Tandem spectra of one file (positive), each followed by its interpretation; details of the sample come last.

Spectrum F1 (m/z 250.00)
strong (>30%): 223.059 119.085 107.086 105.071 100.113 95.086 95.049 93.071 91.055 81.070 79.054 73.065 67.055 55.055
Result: Low-mass fragments fit 95.049 C6H7O+. No formula scored well. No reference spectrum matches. RT 6.9 min.

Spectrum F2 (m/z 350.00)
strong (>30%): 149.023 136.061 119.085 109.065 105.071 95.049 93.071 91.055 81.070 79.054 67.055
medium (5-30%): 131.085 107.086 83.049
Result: Low-mass fragments fit 119.085 C9H11+, 109.065 C7H9O+, 107.086 C8H11+, 95.049 C6H7O+, 91.055 C7H7+, 83.049 C5H7O+, 79.054 C6H7+. No formula scored well. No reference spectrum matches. RT 6.9 min.

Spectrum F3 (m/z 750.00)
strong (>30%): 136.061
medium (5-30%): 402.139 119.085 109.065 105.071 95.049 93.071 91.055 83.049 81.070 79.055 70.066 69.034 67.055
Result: Low-mass fragments fit 119.085 C9H11+, 109.065 C7H9O+, 95.049 C6H7O+, 91.055 C7H7+, 83.049 C5H7O+, 81.070 C6H9+, 79.055 C6H7+. No formula scored well. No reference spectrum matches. RT 6.9 min.

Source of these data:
Source given for the study: Water
Method: in-house method, reversed-phase LC-HRMS
Material: river water passive sampler extract
